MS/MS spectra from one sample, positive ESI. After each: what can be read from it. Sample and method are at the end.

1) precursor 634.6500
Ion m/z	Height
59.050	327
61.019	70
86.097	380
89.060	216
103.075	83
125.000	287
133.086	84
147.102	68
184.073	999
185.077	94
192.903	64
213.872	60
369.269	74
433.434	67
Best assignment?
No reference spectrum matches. No confident formula. Fragments with one fitting formula: 89.060 C4H9O2+, 86.097 C5H12N+, 59.050 C3H7O+. Observed at 6.0 min.

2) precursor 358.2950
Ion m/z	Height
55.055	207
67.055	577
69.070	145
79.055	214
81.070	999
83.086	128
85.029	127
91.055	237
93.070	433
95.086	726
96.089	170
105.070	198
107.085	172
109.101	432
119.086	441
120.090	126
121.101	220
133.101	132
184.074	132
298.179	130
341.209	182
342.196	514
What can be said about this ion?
Ion formula probably C20H40NO4+. Confidence 0.62. Observed at 5.9 min.
Assigned peaks: 55.055: C4H7+; 67.055: C5H7+; 69.070: C5H9+; 79.055: C6H7+; 81.070: C6H9+; 83.086: C6H11+; 85.029: C4H5O2+; 91.055: C7H7+; 93.070: C7H9+; 95.086: C7H11+; 105.070: C8H9+; 107.085: C8H11+; 109.101: C8H13+; 119.086: C9H11+; 121.101: C9H13+; 133.101: C10H13+

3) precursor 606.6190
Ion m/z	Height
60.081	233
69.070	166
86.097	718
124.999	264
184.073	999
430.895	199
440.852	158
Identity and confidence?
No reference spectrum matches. No confident formula. Fragments with one fitting formula: 86.097 C5H12N+, 69.070 C5H9+, 60.081 C3H10N+. Observed at 6.0 min.

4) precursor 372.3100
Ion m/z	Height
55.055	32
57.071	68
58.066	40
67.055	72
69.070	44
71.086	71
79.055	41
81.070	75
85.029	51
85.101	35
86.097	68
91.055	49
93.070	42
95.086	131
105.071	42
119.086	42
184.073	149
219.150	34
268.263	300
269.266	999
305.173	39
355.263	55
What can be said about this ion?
Composition C21H42NO4+; not identified further. This scan alone may not settle the call. Observed at 5.9 min.

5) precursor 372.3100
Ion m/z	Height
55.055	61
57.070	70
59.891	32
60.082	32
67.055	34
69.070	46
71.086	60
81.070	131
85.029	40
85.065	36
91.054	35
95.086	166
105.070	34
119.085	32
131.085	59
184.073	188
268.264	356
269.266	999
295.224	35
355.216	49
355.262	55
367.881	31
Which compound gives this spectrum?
Composition C21H42NO4+; not identified further. This scan alone may not settle the call. Observed at 5.9 min.

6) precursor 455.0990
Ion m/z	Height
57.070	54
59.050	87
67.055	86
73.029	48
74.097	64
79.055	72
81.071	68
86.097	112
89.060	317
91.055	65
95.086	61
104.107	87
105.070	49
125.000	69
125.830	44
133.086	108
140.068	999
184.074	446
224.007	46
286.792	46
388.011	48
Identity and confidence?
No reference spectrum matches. No confident formula. Fragments with one fitting formula: 104.107 C5H14NO+, 95.086 C7H11+, 91.055 C7H7+, 89.060 C4H9O2+, 86.097 C5H12N+, 81.071 C6H9+, 79.055 C6H7+, 74.097 C4H12N+, 67.055 C5H7+, 59.050 C3H7O+, 57.070 C4H9+. Observed at 5.9 min.

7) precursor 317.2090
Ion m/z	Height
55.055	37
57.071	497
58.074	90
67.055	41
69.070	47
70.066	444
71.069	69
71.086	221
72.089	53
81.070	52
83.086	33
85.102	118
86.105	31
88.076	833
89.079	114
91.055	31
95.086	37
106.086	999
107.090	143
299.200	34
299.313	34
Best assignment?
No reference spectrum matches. No confident formula. Fragments with one fitting formula: 106.086 C4H12NO2+, 88.076 C4H10NO+, 85.102 C6H13+, 81.070 C6H9+, 71.086 C5H11+, 70.066 C4H8N+, 57.071 C4H9+. Observed at 6.0 min.

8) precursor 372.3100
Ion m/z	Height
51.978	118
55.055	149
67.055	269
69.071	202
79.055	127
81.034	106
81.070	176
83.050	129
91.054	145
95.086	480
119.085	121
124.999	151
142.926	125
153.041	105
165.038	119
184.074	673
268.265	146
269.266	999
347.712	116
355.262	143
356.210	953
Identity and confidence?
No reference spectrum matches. No confident formula. Fragments with one fitting formula: 95.086 C7H11+, 91.054 C7H7+, 81.070 C6H9+, 79.055 C6H7+, 69.071 C5H9+, 67.055 C5H7+, 55.055 C4H7+. Observed at 6.0 min.

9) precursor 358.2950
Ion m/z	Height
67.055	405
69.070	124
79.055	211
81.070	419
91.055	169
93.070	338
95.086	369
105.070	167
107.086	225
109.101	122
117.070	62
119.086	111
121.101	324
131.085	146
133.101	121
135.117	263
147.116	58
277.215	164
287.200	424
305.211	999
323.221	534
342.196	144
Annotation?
Ion formula probably C20H40NO4+. Class: Fatty Acyls. This scan alone may not settle the call. Confidence 0.88. Observed at 6.0 min.
Assigned peaks: 67.055: C5H7+; 69.070: C5H9+; 79.055: C6H7+; 81.070: C6H9+; 91.055: C7H7+; 93.070: C7H9+; 95.086: C7H11+; 105.070: C8H9+; 107.086: C8H11+; 109.101: C8H13+; 117.070: C9H9+; 119.086: C9H11+; 121.101: C9H13+; 131.085: C10H11+; 133.101: C10H13+; 135.117: C10H15+; 147.116: C11H15+; 277.215: C18H29O2+ (loss of C2H11NO2)

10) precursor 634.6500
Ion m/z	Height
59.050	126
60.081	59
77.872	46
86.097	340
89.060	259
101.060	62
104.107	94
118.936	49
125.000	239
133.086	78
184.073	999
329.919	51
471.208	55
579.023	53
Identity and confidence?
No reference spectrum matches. No confident formula. Fragments with one fitting formula: 104.107 C5H14NO+, 89.060 C4H9O2+, 86.097 C5H12N+, 60.081 C3H10N+, 59.050 C3H7O+. Observed at 6.0 min.

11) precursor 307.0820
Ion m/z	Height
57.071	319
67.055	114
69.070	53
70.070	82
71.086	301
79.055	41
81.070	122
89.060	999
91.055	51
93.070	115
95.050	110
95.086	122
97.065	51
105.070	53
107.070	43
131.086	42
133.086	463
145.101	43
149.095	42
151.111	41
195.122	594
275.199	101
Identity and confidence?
Ion formula probably C15H15O7+. This spectrum alone may not be enough to confirm it. Confidence 0.57. Observed at 6.0 min.
Assigned peaks: 57.071: C4H9+; 67.055: C5H7+; 69.070: C5H9+; 79.055: C6H7+; 81.070: C6H9+; 89.060: C4H9O2+; 91.055: C7H7+; 93.070: C7H9+; 95.050: C6H7O+; 95.086: C7H11+; 97.065: C6H9O+; 105.070: C8H9+; 131.086: C10H11+; 145.101: C11H13+

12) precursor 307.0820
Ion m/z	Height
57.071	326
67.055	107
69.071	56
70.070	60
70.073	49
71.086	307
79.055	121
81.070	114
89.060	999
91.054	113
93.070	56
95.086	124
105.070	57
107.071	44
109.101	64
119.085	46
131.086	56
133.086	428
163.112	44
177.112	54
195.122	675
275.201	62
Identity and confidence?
Ion formula probably C15H15O7+. This spectrum alone may not be enough to confirm it. Confidence 0.57. Observed at 5.9 min.
Assigned peaks: 57.071: C4H9+; 67.055: C5H7+; 69.071: C5H9+; 79.055: C6H7+; 81.070: C6H9+; 89.060: C4H9O2+; 91.054: C7H7+; 93.070: C7H9+; 95.086: C7H11+; 105.070: C8H9+; 119.085: C9H11+; 131.086: C10H11+

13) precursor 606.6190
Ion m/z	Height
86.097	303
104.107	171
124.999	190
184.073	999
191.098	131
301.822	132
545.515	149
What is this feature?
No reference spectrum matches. No confident formula. Fragments with one fitting formula: 104.107 C5H14NO+, 86.097 C5H12N+. Observed at 5.9 min.

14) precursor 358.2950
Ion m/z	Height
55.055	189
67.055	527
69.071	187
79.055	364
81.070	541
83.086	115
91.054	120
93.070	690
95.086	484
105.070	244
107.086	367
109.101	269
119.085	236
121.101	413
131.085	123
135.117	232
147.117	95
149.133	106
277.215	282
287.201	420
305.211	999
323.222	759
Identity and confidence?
Ion formula probably C20H40NO4+. Class: Fatty Acyls. This scan alone may not settle the call. Confidence 0.88. Observed at 6.0 min.
Assigned peaks: 55.055: C4H7+; 67.055: C5H7+; 69.071: C5H9+; 79.055: C6H7+; 81.070: C6H9+; 83.086: C6H11+; 91.054: C7H7+; 93.070: C7H9+; 95.086: C7H11+; 105.070: C8H9+; 107.086: C8H11+; 109.101: C8H13+; 119.085: C9H11+; 121.101: C9H13+; 131.085: C10H11+; 135.117: C10H15+; 147.117: C11H15+; 149.133: C11H17+; 277.215: C18H29O2+ (loss of C2H11NO2)

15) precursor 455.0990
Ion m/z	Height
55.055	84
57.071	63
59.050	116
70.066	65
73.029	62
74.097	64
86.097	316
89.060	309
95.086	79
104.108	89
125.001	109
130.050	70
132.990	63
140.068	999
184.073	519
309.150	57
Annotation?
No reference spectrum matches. No confident formula. Fragments with one fitting formula: 104.108 C5H14NO+, 95.086 C7H11+, 89.060 C4H9O2+, 86.097 C5H12N+, 74.097 C4H12N+, 73.029 C3H5O2+, 70.066 C4H8N+, 59.050 C3H7O+, 57.071 C4H9+, 55.055 C4H7+. Observed at 6.0 min.

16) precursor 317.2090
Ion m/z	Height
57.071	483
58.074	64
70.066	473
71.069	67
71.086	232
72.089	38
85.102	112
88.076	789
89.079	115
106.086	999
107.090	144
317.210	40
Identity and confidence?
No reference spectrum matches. Formula candidates: C15H29N2O5+, score 0.54. Top candidate: [M+H]+ of C15H28N2O5. If C15H29N2O5+: main product ions: 106.086 C4H12NO2+, 88.076 C4H10NO+, 85.102 C6H13+, 71.086 C5H11+, 70.066 C4H8N+, 57.071 C4H9+. Observed at 6.0 min.

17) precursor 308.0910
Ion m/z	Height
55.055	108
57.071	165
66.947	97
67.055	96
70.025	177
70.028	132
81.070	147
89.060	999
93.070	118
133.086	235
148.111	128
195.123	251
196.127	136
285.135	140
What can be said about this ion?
Tentatively Coumarin 343, O=C(O)c1cc2cc3c4c(c2oc1=O)CCCN4CCC3 (C16H15NO4, [M+Na]+). This ion alone may not settle the call. Confidence 0.64. Observed at 6.0 min.
Assigned peaks: 55.055: C4H7+; 57.071: C4H9+; 67.055: C5H7+; 81.070: C6H9+; 93.070: C7H9+

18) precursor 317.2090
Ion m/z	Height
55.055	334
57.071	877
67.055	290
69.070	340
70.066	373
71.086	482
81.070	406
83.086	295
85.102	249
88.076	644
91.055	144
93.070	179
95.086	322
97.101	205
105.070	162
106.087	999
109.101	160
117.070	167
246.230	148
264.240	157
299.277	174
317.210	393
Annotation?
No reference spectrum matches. Formula candidates: C15H29N2O5+, score 0.45. Fragments with one fitting formula: 106.087 C4H12NO2+, 105.070 C8H9+, 97.101 C7H13+, 95.086 C7H11+, 93.070 C7H9+, 91.055 C7H7+, 88.076 C4H10NO+, 85.102 C6H13+, 83.086 C6H11+, 81.070 C6H9+, 71.086 C5H11+, 70.066 C4H8N+, 69.070 C5H9+, 67.055 C5H7+, 57.071 C4H9+, 55.055 C4H7+. Observed at 6.0 min.

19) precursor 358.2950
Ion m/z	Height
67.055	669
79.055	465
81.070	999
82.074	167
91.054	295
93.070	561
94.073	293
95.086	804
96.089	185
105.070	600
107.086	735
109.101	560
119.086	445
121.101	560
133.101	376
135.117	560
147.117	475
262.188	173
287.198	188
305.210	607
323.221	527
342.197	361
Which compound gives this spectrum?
Ion formula probably C20H40NO4+. Class: Fatty Acyls. This scan alone may not settle the call. Confidence 0.86. Observed at 5.9 min.
Assigned peaks: 67.055: C5H7+; 79.055: C6H7+; 81.070: C6H9+; 91.054: C7H7+; 93.070: C7H9+; 95.086: C7H11+; 105.070: C8H9+; 107.086: C8H11+; 109.101: C8H13+; 119.086: C9H11+; 121.101: C9H13+; 133.101: C10H13+; 135.117: C10H15+; 147.117: C11H15+

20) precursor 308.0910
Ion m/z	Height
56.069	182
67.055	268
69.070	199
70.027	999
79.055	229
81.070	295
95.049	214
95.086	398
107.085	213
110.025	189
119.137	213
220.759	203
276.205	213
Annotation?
Tentatively Coumarin 343, O=C(O)c1cc2cc3c4c(c2oc1=O)CCCN4CCC3 (C16H15NO4, [M+Na]+). This ion alone may not settle the call. Confidence 0.52. Observed at 6.0 min.
Assigned peaks: 67.055: C5H7+; 69.070: C5H9+; 70.027: CH5NNaO+; 79.055: C6H7+; 81.070: C6H9+; 95.049: C6H7O+; 95.086: C7H11+; 107.085: C8H11+; 110.025: C5H4NO2+

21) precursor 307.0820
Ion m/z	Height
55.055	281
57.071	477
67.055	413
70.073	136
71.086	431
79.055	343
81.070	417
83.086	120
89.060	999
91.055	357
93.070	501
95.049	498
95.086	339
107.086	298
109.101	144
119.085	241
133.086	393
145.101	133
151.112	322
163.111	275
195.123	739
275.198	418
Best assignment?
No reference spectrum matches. No confident formula. Fragments with one fitting formula: 109.101 C8H13+, 107.086 C8H11+, 95.086 C7H11+, 93.070 C7H9+, 91.055 C7H7+, 89.060 C4H9O2+, 83.086 C6H11+, 81.070 C6H9+, 79.055 C6H7+, 71.086 C5H11+, 67.055 C5H7+, 57.071 C4H9+, 55.055 C4H7+. Observed at 6.0 min.

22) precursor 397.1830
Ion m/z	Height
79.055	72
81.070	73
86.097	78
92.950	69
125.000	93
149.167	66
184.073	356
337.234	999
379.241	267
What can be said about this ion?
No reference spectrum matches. No confident formula. Fragments with one fitting formula: 86.097 C5H12N+, 81.070 C6H9+, 79.055 C6H7+. Observed at 5.9 min.

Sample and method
Species: Papio
MS platform: Q Exactive
Preparation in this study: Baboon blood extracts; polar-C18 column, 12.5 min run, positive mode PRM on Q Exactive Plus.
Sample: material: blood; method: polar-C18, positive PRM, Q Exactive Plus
Dataset: Massive UTEP BB Pos PRM 04192019
Accession: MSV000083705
